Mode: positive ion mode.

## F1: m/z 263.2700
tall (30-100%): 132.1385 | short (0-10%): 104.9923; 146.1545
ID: Ion formula probably C14H35N2O2+. (p = 0.74). Retention time: 29.6 min.
Assigned peaks: m/z 132.1385 C7H18NO+

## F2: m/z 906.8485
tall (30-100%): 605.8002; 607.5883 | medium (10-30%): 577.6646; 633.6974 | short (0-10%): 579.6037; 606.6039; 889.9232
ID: The ion is C57H112NO6+. A better scan would help confirm this. Retention time: 29.5 min.

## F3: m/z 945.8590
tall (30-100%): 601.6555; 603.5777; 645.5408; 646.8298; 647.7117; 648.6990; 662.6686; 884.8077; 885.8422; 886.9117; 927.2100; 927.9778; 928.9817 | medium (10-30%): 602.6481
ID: Ion formula probably C59H113N2O6+. This ion alone may not settle the call. Retention time: 28.8 min.

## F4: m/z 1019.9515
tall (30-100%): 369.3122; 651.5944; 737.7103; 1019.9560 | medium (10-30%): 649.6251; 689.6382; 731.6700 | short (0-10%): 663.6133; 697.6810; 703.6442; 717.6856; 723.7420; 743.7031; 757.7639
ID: Ion formula probably C72H123O2+. A better scan would help confirm this. Retention time: 29.3 min.

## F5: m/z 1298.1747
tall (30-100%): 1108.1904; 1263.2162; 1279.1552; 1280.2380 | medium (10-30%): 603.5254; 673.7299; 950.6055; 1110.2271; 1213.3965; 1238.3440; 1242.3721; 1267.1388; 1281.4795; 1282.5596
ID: Ion formula probably C90H153O4+. This ion alone may not settle the call. Retention time: 29.5 min.

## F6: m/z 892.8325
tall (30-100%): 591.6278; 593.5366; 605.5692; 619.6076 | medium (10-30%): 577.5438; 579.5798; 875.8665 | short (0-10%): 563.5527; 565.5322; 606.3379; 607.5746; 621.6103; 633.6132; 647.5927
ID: Ion formula probably C56H110NO6+. A better scan would help confirm this. Retention time: 29.2 min.

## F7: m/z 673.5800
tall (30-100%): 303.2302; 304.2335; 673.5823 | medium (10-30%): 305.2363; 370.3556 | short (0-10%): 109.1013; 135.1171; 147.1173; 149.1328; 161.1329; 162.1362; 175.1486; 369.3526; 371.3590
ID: The ion is C45H76NaO2+. The selected precursor is its M+2 isotope peak. Retention time: 28.7 min.

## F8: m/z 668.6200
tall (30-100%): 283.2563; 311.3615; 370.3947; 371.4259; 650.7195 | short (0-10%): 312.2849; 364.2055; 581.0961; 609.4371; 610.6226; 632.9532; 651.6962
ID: The ion is C41H82NO5+. A better scan would help confirm this. Some main peaks are unassigned, so the spectrum may be mixed. Retention time: 28.7 min.

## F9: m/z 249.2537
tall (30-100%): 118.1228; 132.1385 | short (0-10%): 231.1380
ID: Low-mass fragments fit 132.1385 C7H18NO+, 118.1228 C6H16NO+. Retention time: 29.1 min.

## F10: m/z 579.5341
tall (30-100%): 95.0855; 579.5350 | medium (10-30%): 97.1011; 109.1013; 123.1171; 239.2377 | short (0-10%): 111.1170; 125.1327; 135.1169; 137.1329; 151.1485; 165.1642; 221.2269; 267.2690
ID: Ion formula probably C37H71O4+. Retention time: 28.8 min.
Assigned peaks: m/z 95.0855 C7H11+ | m/z 97.1011 C7H13+ | m/z 109.1013 C8H13+ | m/z 111.1170 C8H15+ | m/z 123.1171 C9H15+ | m/z 125.1327 C9H17+ | m/z 135.1169 C10H15+ | m/z 137.1329 C10H17+ | m/z 151.1485 C11H19+ | m/z 165.1642 C12H21+ | m/z 221.2269 C16H29+ | m/z 239.2377 C16H31O+ | m/z 267.2690 C18H35O+ | m/z 579.5350 C37H71O4+ precursor

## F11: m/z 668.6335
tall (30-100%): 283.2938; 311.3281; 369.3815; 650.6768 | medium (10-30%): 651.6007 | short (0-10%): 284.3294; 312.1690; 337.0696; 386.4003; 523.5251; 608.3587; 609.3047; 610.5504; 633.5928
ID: Ion formula probably C45H82NO2+. A better scan would help confirm this. Retention time: 29.3 min.

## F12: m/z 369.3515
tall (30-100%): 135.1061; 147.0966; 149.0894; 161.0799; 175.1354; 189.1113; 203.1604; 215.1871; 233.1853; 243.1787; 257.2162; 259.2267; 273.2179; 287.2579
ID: The ion is C27H45+. A better scan would help confirm this. Some main peaks are unassigned, so the spectrum may be mixed. Retention time: 29.5 min.

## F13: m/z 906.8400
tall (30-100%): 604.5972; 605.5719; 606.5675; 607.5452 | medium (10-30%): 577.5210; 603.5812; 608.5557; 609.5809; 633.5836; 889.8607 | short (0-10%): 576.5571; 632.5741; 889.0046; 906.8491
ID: Ion formula probably C57H110NO6+. The selected precursor is its M+2 isotope peak. Retention time: 28.9 min.

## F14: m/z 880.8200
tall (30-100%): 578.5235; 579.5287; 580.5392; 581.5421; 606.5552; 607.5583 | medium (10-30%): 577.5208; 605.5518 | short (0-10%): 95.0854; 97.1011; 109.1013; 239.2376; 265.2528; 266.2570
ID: Ion formula probably C55H108NO6+. The selected precursor is its M+2 isotope peak. Retention time: 28.7 min.

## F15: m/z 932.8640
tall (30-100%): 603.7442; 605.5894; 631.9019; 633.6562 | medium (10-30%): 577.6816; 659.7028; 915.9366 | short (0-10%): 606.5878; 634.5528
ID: C59H114NO6+; most likely C59H110O6 as [M+NH4]+. No structure assigned. Likely class: Glycerolipids. (p = 0.75). Retention time: 29.4 min.
Assigned peaks: m/z 605.5894 C40H77O3+ | m/z 633.6562 C43H85O2+

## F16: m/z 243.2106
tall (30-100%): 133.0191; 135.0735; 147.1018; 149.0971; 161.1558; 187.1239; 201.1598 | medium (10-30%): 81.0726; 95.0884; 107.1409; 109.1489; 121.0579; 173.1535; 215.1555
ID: The ion is C18H27+. A better scan would help confirm this. Some main peaks are unassigned, so the spectrum may be mixed. Retention time: 29.4 min.

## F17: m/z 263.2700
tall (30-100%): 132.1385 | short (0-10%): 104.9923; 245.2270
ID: Ion formula probably C14H35N2O2+. (p = 0.74). Retention time: 29.0 min.
Assigned peaks: m/z 132.1385 C7H18NO+

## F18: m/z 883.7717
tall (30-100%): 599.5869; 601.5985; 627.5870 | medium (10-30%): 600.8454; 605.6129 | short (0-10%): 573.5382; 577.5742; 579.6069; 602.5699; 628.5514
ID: The ion is C55H104NaO6+. A better scan would help confirm this. Retention time: 28.8 min.

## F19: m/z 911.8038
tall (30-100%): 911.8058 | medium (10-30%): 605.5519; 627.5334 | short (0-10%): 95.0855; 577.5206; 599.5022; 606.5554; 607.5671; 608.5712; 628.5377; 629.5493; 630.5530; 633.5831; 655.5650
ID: C57H108NaO6+; most likely C57H108O6 as [M+Na]+. No structure assigned. Likely class: Glycerolipids. (p = 0.87). Retention time: 29.6 min.
Assigned peaks: m/z 95.0855 C7H11+ | m/z 577.5206 C37H69O4+ | m/z 599.5022 C37H68NaO4+ | m/z 605.5519 C39H73O4+ | m/z 607.5671 C39H75O4+ | m/z 627.5334 C39H72NaO4+ | m/z 633.5831 C41H77O4+ | m/z 655.5650 C41H76NaO4+ | m/z 911.8058 C57H108NaO6+ precursor

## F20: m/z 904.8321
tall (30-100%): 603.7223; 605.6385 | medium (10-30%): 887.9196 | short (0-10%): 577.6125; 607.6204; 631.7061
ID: Ion formula probably C57H110NO6+. A better scan would help confirm this. Retention time: 28.9 min.

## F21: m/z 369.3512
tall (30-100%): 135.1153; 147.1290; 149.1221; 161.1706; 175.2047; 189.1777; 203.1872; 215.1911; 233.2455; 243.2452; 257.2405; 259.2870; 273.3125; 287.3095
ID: The ion is C27H45+. A better scan would help confirm this. Some main peaks are unassigned, so the spectrum may be mixed. Retention time: 28.8 min.

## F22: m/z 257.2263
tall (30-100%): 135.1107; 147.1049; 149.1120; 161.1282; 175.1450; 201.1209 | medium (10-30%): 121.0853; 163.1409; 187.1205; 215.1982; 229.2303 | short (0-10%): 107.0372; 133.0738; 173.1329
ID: Low-mass fragments fit 173.1329 C13H17+. Retention time: 29.4 min.

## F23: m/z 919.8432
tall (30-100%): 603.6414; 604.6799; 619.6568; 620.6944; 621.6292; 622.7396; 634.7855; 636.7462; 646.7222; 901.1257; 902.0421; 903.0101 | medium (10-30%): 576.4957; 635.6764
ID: Ion formula probably C57H111N2O6+. This ion alone may not settle the call. Retention time: 28.8 min.

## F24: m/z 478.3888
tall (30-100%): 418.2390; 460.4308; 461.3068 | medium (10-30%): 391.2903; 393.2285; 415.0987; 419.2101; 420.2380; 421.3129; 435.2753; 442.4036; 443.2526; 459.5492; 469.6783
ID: Ion formula probably C29H52NO4+. Retention time: 29.7 min.

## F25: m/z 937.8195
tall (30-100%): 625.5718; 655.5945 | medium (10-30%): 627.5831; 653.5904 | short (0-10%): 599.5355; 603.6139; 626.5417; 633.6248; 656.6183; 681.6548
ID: The ion is C59H110NaO6+. A better scan would help confirm this. Retention time: 29.5 min.

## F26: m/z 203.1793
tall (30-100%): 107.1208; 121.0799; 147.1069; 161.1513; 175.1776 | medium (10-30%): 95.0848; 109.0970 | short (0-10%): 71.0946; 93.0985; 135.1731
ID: The ion is C15H23+. A better scan would help confirm this. Some main peaks are unassigned, so the spectrum may be mixed. Retention time: 28.6 min.

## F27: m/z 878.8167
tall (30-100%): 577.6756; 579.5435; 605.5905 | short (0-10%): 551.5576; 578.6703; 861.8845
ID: Ion formula probably C55H108NO6+. Retention time: 28.7 min.

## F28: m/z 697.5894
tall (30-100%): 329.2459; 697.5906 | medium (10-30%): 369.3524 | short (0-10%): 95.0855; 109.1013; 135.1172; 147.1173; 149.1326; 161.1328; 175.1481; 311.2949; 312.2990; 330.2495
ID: C47H78NaO2+; most likely C47H78O2 as [M+Na]+. No structure assigned. (p = 0.95). Retention time: 28.7 min.
Assigned peaks: m/z 147.1173 C11H15+ | m/z 161.1328 C12H17+ | m/z 311.2949 C20H39O2+ | m/z 329.2459 C20H34NaO2+ | m/z 369.3524 C27H45+ | m/z 697.5906 C47H78NaO2+ precursor

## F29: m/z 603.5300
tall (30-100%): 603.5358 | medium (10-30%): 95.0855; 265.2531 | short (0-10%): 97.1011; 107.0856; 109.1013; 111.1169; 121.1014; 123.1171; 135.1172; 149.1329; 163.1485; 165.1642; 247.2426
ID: Low-mass fragments fit 165.1642 C12H21+, 163.1485 C12H19+, 149.1329 C11H17+, 135.1172 C10H15+, 123.1171 C9H15+, 121.1014 C9H13+, 111.1169 C8H15+, 109.1013 C8H13+, 107.0856 C8H11+, 97.1011 C7H13+, 95.0855 C7H11+. Retention time: 28.8 min.

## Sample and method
Acquired on: LTQ Velos ETD
Study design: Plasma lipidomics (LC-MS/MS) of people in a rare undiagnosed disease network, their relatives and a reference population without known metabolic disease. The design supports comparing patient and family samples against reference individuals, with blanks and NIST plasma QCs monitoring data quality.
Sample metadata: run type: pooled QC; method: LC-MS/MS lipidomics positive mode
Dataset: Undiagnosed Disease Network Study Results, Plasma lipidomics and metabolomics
